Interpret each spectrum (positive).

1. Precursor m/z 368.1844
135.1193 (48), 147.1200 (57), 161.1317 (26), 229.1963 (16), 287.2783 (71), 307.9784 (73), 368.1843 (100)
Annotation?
Ion formula probably C22H26NO4+. This scan alone may not settle the call. Some main peaks are unassigned, so the spectrum may be mixed. RT = 657 s

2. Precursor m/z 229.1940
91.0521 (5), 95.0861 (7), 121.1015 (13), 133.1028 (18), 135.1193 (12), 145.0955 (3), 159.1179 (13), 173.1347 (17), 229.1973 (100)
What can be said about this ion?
Small ions: 121.1015 C9H13+, 95.0861 C7H11+. RT = 642 s

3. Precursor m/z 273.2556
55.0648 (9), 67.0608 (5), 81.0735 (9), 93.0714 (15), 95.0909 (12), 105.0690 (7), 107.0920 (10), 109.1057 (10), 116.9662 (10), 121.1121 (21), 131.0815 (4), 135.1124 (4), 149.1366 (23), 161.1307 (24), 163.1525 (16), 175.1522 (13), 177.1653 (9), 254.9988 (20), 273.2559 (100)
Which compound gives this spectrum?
Small ions: 131.0815 C5H11N2O2+. RT = 657 s

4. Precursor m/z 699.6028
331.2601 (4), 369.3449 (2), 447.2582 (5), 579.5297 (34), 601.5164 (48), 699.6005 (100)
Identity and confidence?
Likely inorganic or metal-containing ion. RT = 663 s

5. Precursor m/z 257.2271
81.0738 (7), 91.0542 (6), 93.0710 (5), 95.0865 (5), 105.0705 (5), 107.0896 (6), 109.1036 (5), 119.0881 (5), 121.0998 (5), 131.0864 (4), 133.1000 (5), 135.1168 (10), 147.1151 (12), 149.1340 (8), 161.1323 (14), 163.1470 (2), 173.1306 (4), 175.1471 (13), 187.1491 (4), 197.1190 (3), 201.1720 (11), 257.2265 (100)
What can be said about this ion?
Ion formula C19H29+; adduct and structure open. This scan alone may not settle the call. RT = 643 s

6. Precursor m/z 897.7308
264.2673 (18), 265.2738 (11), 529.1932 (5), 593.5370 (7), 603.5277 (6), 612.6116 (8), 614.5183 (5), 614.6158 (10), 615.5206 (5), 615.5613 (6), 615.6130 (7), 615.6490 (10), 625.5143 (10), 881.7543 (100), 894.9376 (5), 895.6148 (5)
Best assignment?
Ion formula probably C55H102KO6+. This ion alone may not settle the call. RT = 639 s

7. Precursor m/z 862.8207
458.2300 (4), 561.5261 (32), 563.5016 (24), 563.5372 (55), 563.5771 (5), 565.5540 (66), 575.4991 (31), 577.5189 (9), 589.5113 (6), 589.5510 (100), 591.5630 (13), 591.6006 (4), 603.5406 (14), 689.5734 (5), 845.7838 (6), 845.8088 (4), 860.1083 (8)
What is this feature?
Ion formula C55H108NO5+; adduct and structure open. This scan alone may not settle the call. RT = 659 s

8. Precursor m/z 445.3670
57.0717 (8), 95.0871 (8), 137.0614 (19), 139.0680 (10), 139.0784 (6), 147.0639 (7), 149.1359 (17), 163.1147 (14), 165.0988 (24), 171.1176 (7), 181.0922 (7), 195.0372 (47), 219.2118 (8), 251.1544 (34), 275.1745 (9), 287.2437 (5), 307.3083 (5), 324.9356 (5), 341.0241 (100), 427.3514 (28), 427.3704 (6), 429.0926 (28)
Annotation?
Ion formula probably C29H49O3+. This scan alone may not settle the call. Some main peaks are unassigned, so the spectrum may be mixed. RT = 607 s

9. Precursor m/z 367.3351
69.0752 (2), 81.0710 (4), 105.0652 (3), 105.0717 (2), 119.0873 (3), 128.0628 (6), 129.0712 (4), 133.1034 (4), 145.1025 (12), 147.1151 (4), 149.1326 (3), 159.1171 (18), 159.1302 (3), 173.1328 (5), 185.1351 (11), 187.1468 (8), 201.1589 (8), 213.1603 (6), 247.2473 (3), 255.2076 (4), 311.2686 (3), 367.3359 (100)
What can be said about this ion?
Ion formula C27H43+; adduct and structure open. RT = 632 s

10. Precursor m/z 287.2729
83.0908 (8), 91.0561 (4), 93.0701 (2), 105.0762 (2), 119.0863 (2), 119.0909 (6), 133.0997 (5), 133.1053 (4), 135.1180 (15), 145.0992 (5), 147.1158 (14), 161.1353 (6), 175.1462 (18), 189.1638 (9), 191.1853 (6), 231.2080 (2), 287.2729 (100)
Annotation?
Ion formula probably C21H35+. RT = 643 s

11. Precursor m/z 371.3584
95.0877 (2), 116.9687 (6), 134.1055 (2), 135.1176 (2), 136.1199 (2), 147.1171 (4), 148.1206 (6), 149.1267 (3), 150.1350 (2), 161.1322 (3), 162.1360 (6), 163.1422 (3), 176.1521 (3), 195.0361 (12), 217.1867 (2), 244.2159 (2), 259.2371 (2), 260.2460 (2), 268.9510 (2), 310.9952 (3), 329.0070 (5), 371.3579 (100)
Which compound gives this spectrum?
Small ions: 161.1322 C12H17+, 147.1171 C11H15+, 135.1176 C10H15+. RT = 643 s

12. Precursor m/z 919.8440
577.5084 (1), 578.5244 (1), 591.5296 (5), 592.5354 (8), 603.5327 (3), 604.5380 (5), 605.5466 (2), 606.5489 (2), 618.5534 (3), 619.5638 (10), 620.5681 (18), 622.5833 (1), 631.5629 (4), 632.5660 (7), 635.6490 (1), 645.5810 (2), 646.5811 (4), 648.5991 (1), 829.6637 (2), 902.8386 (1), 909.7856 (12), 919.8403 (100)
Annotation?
Ion formula probably C58H112NO6+. The selected precursor is its M+1 isotope peak. RT = 651 s

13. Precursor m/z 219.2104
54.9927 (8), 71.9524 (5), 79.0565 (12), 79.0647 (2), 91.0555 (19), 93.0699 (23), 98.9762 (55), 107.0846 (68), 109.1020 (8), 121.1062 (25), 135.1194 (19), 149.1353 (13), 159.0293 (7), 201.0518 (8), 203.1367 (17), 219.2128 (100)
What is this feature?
Small ions: 109.1020 C8H13+, 93.0699 C7H9+. RT = 642 s

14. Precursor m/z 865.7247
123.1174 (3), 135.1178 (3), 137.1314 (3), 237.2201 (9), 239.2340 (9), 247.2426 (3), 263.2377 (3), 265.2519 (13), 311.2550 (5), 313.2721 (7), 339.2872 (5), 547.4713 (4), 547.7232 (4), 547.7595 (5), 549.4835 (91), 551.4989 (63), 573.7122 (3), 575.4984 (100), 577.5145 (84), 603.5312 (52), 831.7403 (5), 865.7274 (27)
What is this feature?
Ion formula C54H98NaO6+; adduct and structure open. Likely class: Glycerolipids. This ion alone may not settle the call. RT = 620 s.
Peaks:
- 865.7274 precursor
- 603.5312 C37H72NaO4+
- 577.5145 C35H70NaO4+
- 551.4989 C33H68NaO4+
- 549.4835 C33H66NaO4+
- 339.2872 C19H40NaO3+
- 311.2550 C17H36NaO3+
- 237.2201 C14H30NaO+

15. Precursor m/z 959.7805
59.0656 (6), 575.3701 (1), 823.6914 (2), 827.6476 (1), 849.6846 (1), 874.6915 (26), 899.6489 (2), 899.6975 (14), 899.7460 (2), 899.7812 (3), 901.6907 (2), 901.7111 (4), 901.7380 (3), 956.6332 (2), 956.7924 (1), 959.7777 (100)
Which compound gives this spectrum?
Ion formula probably C61H103N2O6+. This ion alone may not settle the call. RT = 594 s.
Peaks:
- 959.7777 precursor
- 901.7380 C58H97N2O5+ loss of C3H6O
- 899.7460 C60H99O5+ loss of CH4N2O
- 899.6975 C58H93NO6+•
- 874.6915 C56H92NO6+ loss of C5H11N
- 823.6914 C52H91N2O5+ loss of C9H12O

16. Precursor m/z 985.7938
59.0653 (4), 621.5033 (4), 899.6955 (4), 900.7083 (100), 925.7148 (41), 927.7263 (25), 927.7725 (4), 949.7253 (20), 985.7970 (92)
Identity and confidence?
Ion formula probably C63H105N2O6+. This ion alone may not settle the call. RT = 599 s.
Peaks:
- 985.7970 precursor
- 925.7148 C60H95NO6+•
- 900.7083 C58H94NO6+ loss of C5H11N
- 621.5033 C45H65O+

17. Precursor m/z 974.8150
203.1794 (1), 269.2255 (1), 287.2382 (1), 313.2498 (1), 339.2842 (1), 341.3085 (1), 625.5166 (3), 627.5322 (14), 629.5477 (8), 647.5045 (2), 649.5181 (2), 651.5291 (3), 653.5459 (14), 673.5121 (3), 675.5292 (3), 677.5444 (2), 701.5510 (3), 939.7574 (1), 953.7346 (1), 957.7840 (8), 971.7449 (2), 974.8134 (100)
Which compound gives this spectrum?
Ion formula C63H108NO6+; adduct and structure open. This scan alone may not settle the call. RT = 622 s

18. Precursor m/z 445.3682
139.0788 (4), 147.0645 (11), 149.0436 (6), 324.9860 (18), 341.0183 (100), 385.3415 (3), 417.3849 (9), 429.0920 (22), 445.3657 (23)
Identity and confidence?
Likely siloxane background ion. RT = 677 s

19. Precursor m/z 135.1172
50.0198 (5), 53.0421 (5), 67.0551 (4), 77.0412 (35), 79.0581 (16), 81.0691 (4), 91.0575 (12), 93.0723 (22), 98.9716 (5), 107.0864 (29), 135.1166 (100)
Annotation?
Ion formula probably C10H15+. RT = 642 s

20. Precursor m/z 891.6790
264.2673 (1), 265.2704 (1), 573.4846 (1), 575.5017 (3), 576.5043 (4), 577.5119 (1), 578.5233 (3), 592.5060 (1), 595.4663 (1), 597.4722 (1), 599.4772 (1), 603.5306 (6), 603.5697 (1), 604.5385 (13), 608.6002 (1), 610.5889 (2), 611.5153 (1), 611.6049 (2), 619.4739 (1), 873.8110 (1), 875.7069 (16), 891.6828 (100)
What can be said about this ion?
Ion formula C55H96KO6+; adduct and structure open. This ion alone may not settle the call. RT = 603 s

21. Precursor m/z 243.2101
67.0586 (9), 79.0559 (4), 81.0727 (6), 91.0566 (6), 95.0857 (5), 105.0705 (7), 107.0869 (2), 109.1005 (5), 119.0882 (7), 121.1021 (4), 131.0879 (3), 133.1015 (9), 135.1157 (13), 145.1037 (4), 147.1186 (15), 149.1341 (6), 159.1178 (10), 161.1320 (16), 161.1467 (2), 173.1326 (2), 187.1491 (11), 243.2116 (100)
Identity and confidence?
Ion formula probably C18H27+. This scan alone may not settle the call. RT = 655 s

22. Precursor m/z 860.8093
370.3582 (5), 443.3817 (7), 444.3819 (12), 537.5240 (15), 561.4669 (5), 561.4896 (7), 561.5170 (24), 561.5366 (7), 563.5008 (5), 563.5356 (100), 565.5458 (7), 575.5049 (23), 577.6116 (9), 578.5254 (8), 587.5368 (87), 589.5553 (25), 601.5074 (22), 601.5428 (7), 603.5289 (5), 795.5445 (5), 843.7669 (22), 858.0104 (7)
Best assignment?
Ion formula C55H106NO5+; adduct and structure open. This scan alone may not settle the call. RT = 648 s

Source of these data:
Species named by the depositors: Homo sapiens/Rattus norvegicus
Study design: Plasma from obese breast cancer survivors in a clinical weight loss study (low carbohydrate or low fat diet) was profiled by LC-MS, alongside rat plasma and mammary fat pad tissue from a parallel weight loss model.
Sample metadata: method: QTOF positive mode
Dataset: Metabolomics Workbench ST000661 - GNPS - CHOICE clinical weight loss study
